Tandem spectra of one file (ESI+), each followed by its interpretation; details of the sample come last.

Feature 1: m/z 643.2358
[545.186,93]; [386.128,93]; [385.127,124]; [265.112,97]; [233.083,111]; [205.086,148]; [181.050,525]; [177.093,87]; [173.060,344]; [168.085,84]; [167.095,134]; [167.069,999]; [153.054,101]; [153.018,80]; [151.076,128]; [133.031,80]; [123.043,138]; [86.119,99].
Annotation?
Ion formula probably C33H39O13+. RT 442 s.
Annotated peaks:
- 123.043: C7H7O2+
- 153.018: C7H5O4+
- 153.054: C8H9O3+
- 167.069: C9H11O3+
- 173.060: C11H9O2+
- 181.050: C9H9O4+
- 205.086: C12H13O3+
- 385.127: C21H21O7+

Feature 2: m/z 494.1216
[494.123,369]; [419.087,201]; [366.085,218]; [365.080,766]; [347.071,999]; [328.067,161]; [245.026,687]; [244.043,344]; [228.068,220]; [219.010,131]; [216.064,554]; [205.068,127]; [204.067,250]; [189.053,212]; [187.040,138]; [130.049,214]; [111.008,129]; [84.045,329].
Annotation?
Ion formula probably C21H24N3O9S+. RT 442 s.
Annotated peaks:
- 84.045: C4H6NO+
- 111.008: C5H3O3+
- 130.049: C5H8NO3+
- 187.040: C6H9N3O2S+•
- 189.053: C11H9O3+
- 204.067: C14H8N2+•
- 219.010: C11H7O3S+
- 228.068: C10H14NO3S+
- 245.026: C13H9O3S+
- 328.067: C10H18NO9S+
- 347.071: C19H13N3O2S+•
- 365.080: C16H17N2O6S+
- 419.087: C19H19N2O7S+ (C2H5NO2 lost)
- 494.123: C21H24N3O9S+ precursor
Candidates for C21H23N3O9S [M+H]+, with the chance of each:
- CC1=C(SCC(NC(=O)CCC(N)C(=O)O)C(=O)NCC(=O)O)C(=O)c2c(O)cccc2C1=O (0.12)
- not listed (0.88)

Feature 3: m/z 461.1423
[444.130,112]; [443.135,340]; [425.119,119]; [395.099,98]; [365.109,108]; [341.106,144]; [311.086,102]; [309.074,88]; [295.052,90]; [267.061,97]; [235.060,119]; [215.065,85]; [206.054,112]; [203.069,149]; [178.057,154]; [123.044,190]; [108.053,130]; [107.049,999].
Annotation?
Ion formula probably C23H25O10+. This scan alone may not settle the call. RT 442 s.
Annotated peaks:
- 107.049: C7H7O+
- 123.044: C7H7O2+
- 203.069: C12H11O3+
- 235.060: C12H11O5+
- 309.074: C18H13O5+

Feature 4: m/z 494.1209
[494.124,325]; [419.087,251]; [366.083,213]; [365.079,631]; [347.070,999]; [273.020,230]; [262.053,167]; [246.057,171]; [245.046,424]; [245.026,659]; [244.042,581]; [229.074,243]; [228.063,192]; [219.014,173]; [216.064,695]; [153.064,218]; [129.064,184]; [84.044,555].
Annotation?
Ion formula probably C21H24N3O9S+. RT 443 s.
Annotated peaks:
- 84.044: C4H6NO+
- 153.064: C7H9N2O2+
- 228.063: C5H14N3O5S+
- 229.074: C7H17O6S+
- 244.042: C13H10NO2S+
- 245.026: C13H9O3S+
- 262.053: C13H12NO3S+
- 273.020: C14H9O4S+
- 347.070: C19H13N3O2S+•
- 365.079: C16H17N2O6S+
- 419.087: C19H19N2O7S+ (C2H5NO2 lost)
- 494.124: C21H24N3O9S+ precursor
Candidates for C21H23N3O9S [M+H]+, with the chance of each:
- CC1=C(SCC(NC(=O)CCC(N)C(=O)O)C(=O)NCC(=O)O)C(=O)c2c(O)cccc2C1=O (0.12)
- not listed (0.88)

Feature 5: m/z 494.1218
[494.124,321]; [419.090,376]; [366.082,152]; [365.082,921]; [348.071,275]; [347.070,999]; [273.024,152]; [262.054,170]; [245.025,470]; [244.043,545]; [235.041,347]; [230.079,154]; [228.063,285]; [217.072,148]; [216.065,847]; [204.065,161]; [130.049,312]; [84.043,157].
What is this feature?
Ion formula probably C21H24N3O9S+. RT 443 s.
Annotated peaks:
- 130.049: C5H8NO3+
- 204.065: C11H10NO3+
- 216.065: C12H10NO3+
- 217.072: C12H11NO3+•
- 228.063: C5H14N3O5S+
- 230.079: C5H16N3O5S+
- 235.041: C12H11O3S+
- 245.025: C13H9O3S+
- 262.054: C9H12NO8+
- 273.024: C10H9O9+
- 347.070: C16H15N2O5S+
- 365.082: C19H15N3O3S+•
- 419.090: C19H19N2O7S+ (C2H5NO2 lost)
- 494.124: C21H24N3O9S+ precursor
Candidates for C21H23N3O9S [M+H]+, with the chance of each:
- CC1=C(SCC(NC(=O)CCC(N)C(=O)O)C(=O)NCC(=O)O)C(=O)c2c(O)cccc2C1=O (0.12)
- not listed (0.88)

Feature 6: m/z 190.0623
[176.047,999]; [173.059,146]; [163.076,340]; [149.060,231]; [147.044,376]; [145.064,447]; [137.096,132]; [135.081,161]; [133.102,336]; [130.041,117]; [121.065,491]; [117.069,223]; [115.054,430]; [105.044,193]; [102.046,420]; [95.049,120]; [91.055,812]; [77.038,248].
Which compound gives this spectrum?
Precursor loses C2H4O2 to 130.041. Fragments with one fitting formula: 121.065 C8H9O+, 117.069 C9H9+, 115.054 C9H7+, 105.044 C6H5N2+, 95.049 C6H7O+, 91.055 C7H7+, 77.038 C6H5+. Formula candidates: C7H13NO3P+ (78% of fragment height). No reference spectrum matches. RT 446 s.

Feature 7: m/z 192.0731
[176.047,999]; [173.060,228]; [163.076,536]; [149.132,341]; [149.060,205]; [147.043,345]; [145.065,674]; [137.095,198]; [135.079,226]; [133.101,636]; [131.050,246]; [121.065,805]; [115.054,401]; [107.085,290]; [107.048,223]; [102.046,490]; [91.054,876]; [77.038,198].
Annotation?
Ion formula probably C11H11O3+. The selected precursor is its M+1 isotope peak. RT 446 s.

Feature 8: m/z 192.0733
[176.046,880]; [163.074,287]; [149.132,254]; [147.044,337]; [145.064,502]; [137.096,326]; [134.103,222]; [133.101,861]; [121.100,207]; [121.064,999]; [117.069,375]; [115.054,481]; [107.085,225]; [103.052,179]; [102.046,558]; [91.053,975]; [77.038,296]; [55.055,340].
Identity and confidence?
Fragments with one fitting formula: 121.100 C9H13+, 115.054 C9H7+, 55.055 C4H7+. No confident formula. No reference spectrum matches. RT 446 s.

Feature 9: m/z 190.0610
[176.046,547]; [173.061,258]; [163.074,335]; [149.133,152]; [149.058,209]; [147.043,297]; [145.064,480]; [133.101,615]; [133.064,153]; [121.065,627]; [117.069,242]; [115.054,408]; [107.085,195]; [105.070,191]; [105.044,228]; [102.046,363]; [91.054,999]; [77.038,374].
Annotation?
Fragments with one fitting formula: 121.065 C8H9O+, 117.069 C9H9+, 115.054 C9H7+, 107.085 C8H11+, 105.044 C6H5N2+, 91.054 C7H7+, 77.038 C6H5+. No confident formula. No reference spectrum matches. RT 447 s.

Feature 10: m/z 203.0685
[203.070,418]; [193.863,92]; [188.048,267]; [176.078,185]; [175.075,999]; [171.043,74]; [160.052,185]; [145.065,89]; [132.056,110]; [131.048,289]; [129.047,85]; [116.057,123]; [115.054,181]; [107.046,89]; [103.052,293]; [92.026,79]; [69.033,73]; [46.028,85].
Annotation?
Ion formula probably C12H11O3+. This scan alone may not settle the call. RT 450 s.
Annotated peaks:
- 69.033: C4H5O+
- 115.054: C9H7+ (C3H4O3 lost)
- 131.048: C9H7O+ (C3H4O2 lost)
- 132.056: C9H8O+•
- 160.052: C10H8O2+•
- 171.043: C11H7O2+ (CH4O lost)
- 175.075: C11H11O2+ (CO lost)
- 203.070: C12H11O3+ precursor

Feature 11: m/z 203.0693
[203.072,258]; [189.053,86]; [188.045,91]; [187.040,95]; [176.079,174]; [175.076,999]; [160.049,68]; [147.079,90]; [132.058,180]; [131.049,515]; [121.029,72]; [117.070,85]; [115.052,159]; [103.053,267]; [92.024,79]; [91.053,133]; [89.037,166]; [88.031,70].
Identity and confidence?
Ion formula probably C12H11O3+. This scan alone may not settle the call. RT 450 s.

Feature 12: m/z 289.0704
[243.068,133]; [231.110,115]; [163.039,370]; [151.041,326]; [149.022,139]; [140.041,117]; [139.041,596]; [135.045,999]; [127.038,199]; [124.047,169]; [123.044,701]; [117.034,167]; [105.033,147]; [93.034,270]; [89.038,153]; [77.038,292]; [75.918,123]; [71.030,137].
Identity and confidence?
Composition C15H13O6+; not identified further. This scan alone may not settle the call. RT 451 s.
Annotated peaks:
- 77.038: C6H5+
- 89.038: C7H5+
- 105.033: C7H5O+
- 117.034: C8H5O+
- 123.044: C7H7O2+
- 127.038: C6H7O3+
- 135.045: C8H7O2+
- 149.022: C8H5O3+
- 163.039: C9H7O3+

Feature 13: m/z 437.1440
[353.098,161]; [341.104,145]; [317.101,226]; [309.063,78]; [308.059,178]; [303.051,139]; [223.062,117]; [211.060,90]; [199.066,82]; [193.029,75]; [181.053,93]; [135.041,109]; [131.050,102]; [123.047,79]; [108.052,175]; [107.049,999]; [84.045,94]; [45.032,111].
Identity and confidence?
Ion formula probably C21H25O10+. RT 451 s.

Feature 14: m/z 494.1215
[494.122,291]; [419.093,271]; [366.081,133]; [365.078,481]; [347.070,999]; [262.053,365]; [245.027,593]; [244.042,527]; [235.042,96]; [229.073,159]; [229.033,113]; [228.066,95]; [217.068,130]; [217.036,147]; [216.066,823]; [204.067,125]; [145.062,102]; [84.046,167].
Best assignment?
C21H24N3O9S+; most likely C21H23N3O9S as [M+H]+. No structure assigned. Likely class: Carboxylic acids and derivatives. RT 452 s.
Annotated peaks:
- 145.062: C8H7N3+•
- 229.033: C9H9O7+
- 229.073: C7H17O6S+
- 235.042: C12H11O3S+
- 244.042: C13H10NO2S+
- 347.070: C19H13N3O2S+•
- 365.078: C16H17N2O6S+
- 419.093: C18H17N3O9+•
- 494.122: C21H24N3O9S+ precursor
Candidates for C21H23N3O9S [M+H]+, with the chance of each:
- CC1=C(SCC(NC(=O)CCC(N)C(=O)O)C(=O)NCC(=O)O)C(=O)c2c(O)cccc2C1=O (0.50)
- not listed (0.50)

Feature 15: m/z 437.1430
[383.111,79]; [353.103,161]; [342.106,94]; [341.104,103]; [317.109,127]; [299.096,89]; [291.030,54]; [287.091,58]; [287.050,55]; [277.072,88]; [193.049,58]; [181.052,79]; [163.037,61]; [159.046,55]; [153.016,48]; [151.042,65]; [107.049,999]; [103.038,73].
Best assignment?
[M+H]+ of C21H24O10; a weak lead is Nothofagin, O=C(CCc1ccc(O)cc1)c1c(O)cc(O)c(C2OC(CO)C(O)C(O)C2O)c1O or something close to it. This scan alone may not settle the call. RT 452 s.
Annotated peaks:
- 103.038: C4H7O3+
- 107.049: C7H7O+
- 193.049: C10H9O4+
- 287.091: C16H15O5+
- 299.096: C10H19O10+
- 383.111: C21H19O7+ (3 H2O lost)
Candidates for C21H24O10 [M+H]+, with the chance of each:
- Nothofagin, O=C(CCc1ccc(O)cc1)c1c(O)cc(O)c(C2OC(CO)C(O)C(O)C2O)c1O (0.17)
- Phloridzin, O=C(CCc1ccc(O)cc1)c1c(O)cc(O)cc1OC1OC(CO)C(O)C(O)C1O (0.16)
- not listed (0.67)

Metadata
Species: Nepenthes x ventrata
Acquired on: Bruker Daltonics maXis series
Material: leaf blade
Extract: polar (methanol buffer)
Time: 72 h
Treatment: untreated (no prey)
Method: concentrated injection, positive mode
Data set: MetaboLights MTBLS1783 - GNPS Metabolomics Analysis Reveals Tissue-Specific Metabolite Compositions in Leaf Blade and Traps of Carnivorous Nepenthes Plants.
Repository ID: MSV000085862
